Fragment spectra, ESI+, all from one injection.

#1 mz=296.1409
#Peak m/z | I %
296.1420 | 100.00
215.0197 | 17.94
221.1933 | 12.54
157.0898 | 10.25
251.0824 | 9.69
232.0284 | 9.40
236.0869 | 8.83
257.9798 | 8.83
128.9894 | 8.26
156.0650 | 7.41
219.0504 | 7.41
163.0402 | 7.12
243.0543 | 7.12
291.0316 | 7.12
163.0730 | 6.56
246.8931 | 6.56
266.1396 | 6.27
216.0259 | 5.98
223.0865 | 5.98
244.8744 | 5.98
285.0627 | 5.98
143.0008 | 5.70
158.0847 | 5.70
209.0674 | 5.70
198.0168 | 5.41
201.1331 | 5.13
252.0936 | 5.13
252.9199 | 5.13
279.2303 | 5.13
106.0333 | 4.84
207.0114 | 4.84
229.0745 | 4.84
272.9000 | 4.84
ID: Ion formula C14H22N3O2S+; adduct and structure open. This scan alone may not settle the call. Retention time: 84 s.

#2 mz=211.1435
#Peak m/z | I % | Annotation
211.1451 | 100.00 | C11H19N2O2+ precursor
149.0601 | 82.96 | 
193.1336 | 60.94 | C11H17N2O+ (loss of H2O)
105.0343 | 32.08 | C7H5O+ (loss of C4H14N2O)
165.1386 | 13.29 | C10H17N2+ (loss of CH2O2)
194.1356 | 6.97 | 
202.1357 | 6.81 | 
197.0196 | 5.67 | 
95.0610 | 5.51 | C5H7N2+ (loss of C6H12O2)
150.0576 | 5.35 | 
186.0324 | 5.18 | 
149.0246 | 4.54 | 
97.0625 | 4.38 | 
180.9181 | 4.05 | 
149.0939 | 3.89 | 
124.0457 | 3.56 | 
194.1098 | 3.56 | 
178.0567 | 3.40 | 
102.9656 | 2.76 | 
81.0451 | 2.59 | 
168.9857 | 2.59 | 
ID: C11H19N2O2+; most likely C11H18N2O2 as [M+H]+. No structure assigned. This scan alone may not settle the call. Retention time: 115 s.
Candidates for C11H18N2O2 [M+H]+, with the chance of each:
- 34% 8-(1H-imidazol-5-yl)octanoic acid, O=C(O)CCCCCCCc1cnc[nH]1
- 66% something else

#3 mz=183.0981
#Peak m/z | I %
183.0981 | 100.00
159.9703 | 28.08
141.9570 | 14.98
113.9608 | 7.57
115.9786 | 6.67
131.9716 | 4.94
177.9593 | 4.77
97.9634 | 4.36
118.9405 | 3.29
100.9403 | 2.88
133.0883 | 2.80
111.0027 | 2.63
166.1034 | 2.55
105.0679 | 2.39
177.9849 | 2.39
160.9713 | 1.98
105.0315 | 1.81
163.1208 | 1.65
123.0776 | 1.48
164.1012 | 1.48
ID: Likely inorganic or metal-containing ion. Retention time: 52 s.

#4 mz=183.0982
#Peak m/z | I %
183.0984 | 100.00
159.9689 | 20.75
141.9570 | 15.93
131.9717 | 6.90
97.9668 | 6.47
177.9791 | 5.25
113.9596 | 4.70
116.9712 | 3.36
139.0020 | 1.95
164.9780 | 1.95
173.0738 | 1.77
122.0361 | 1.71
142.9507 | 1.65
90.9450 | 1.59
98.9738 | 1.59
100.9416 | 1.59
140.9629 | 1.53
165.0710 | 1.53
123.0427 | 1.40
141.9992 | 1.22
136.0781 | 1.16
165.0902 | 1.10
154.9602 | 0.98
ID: Likely inorganic or metal-containing ion. Retention time: 53 s.

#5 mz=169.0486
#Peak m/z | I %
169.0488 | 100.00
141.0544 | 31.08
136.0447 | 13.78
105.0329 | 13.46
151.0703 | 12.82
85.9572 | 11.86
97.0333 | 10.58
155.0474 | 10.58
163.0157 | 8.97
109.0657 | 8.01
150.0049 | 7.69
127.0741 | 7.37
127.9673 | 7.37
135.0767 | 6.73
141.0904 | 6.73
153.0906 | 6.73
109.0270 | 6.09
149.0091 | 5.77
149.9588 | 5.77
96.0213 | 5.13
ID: Ion formula C8H9O4+; adduct and structure open. This scan alone may not settle the call. Retention time: 95 s.

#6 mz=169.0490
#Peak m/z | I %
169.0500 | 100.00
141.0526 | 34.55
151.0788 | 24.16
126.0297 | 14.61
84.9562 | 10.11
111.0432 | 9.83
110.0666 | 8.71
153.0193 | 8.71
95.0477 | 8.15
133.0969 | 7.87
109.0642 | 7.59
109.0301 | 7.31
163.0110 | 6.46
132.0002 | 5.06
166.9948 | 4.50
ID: C8H9O4+; most likely C8H8O4 as [M+H]+. No structure assigned. Retention time: 93 s.

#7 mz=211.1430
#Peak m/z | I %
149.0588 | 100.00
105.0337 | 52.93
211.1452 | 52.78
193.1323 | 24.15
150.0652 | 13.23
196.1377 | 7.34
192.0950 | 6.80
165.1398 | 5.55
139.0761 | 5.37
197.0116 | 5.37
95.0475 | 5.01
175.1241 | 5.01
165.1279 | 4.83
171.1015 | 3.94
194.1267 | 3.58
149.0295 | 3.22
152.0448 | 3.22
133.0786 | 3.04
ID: Ion formula C11H19N2O2+; adduct and structure open. Retention time: 113 s.

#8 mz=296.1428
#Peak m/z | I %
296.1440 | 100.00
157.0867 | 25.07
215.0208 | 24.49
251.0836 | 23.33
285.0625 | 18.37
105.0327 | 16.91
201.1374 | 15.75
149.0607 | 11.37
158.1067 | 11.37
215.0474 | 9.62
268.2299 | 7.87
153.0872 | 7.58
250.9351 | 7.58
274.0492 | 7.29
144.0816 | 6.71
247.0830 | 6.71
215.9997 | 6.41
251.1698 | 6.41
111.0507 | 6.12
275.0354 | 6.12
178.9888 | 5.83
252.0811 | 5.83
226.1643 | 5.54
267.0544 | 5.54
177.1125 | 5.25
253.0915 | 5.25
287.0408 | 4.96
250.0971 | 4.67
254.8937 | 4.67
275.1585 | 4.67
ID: Ion formula probably C14H22N3O2S+. Retention time: 87 s.

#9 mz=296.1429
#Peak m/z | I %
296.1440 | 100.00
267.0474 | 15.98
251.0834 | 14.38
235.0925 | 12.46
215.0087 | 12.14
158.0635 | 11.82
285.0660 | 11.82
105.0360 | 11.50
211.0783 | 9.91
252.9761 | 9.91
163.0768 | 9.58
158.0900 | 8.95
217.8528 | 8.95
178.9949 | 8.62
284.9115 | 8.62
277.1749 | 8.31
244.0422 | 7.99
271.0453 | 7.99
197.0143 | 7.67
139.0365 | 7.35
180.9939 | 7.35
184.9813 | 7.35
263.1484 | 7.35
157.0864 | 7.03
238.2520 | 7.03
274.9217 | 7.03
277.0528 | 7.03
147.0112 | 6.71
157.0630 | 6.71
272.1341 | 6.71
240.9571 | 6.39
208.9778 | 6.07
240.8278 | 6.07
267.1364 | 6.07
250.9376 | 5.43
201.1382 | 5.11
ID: Ion formula probably C14H22N3O2S+. Retention time: 85 s.

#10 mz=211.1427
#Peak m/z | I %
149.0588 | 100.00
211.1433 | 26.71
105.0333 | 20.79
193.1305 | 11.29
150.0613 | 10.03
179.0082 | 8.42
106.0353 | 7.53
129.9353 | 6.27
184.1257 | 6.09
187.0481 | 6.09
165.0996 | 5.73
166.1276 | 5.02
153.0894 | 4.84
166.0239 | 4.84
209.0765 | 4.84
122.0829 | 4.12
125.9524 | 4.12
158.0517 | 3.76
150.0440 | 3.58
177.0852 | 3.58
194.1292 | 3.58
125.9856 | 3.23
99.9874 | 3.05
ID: Ion formula C11H19N2O2+; adduct and structure open. This scan alone may not settle the call. Some main peaks are unassigned, so the spectrum may be mixed. Retention time: 105 s.

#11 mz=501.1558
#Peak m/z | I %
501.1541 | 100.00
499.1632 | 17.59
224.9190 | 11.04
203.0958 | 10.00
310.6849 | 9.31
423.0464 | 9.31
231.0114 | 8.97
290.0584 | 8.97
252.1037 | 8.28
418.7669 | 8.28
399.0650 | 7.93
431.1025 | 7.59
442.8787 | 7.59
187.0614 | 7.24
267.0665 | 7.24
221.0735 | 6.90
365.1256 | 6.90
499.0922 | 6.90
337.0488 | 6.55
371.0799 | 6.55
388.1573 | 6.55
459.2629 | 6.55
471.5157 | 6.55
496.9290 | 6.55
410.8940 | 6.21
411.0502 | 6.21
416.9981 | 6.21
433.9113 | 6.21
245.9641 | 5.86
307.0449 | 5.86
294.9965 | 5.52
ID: Ion formula probably C20H30NaO13+. This scan alone may not settle the call. Retention time: 115 s.

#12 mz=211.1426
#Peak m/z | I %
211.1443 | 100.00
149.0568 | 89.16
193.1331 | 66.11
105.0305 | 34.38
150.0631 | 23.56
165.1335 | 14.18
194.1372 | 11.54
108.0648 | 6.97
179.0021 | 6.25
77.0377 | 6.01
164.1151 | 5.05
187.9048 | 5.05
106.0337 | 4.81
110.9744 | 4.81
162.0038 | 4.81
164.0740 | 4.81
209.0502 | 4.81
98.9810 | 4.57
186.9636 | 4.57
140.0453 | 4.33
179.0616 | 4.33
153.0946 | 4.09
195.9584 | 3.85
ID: Ion formula C11H19N2O2+; adduct and structure open. This scan alone may not settle the call. Retention time: 114 s.

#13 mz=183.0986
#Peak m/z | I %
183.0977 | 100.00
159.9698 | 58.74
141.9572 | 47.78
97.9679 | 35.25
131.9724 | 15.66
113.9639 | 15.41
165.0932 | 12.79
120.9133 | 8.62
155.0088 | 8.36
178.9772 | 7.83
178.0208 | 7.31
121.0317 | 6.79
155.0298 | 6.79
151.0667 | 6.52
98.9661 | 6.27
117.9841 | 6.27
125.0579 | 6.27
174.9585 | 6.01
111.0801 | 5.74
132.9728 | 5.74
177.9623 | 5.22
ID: Likely inorganic or metal-containing ion. Retention time: 50 s.

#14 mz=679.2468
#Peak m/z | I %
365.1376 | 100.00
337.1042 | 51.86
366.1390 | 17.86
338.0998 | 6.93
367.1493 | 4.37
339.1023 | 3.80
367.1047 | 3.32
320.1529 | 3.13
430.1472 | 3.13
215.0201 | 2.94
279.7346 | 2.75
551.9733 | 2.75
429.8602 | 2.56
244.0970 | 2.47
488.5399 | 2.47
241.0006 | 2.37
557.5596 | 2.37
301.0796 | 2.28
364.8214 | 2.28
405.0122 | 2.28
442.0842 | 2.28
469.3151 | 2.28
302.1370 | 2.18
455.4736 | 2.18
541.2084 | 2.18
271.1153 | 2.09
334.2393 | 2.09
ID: Ion formula probably C35H35N8O5S+. This scan alone may not settle the call. Retention time: 115 s.
Candidates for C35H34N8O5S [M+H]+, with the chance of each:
- 19% [C-]#[N+]C(=Cc1cc2c(s1)-c1ccc(N(C)CCOC(=O)NCc3ccc(COc4nc(N)nc5nc[nH]c45)cc3)cc1C2(C)C)C(=O)OC
- 10% COC(=O)C(C#N)=Cc1cc2c(s1)-c1ccc(N(C)CCOC(=O)NCc3ccc(COc4nc(N)nc5nc[nH]c45)cc3)cc1C2(C)C
- 71% something else

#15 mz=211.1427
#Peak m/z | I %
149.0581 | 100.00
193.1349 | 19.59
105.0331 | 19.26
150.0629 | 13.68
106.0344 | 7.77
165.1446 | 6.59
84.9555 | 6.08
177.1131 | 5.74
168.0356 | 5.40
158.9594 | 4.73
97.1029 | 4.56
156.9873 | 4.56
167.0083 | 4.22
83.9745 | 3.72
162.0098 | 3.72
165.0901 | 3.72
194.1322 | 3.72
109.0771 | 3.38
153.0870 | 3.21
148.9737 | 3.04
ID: Ion formula probably C11H19N2O2+. This scan alone may not settle the call. Some main peaks are unassigned, so the spectrum may be mixed. Retention time: 106 s.

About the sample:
Sample origin: Homo sapiens
Acquired on: maXis
Preparation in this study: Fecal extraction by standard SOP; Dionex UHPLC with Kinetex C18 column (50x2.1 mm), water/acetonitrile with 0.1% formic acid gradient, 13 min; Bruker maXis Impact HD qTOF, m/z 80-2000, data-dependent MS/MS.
Material: feces
Title: Danone fermentation study
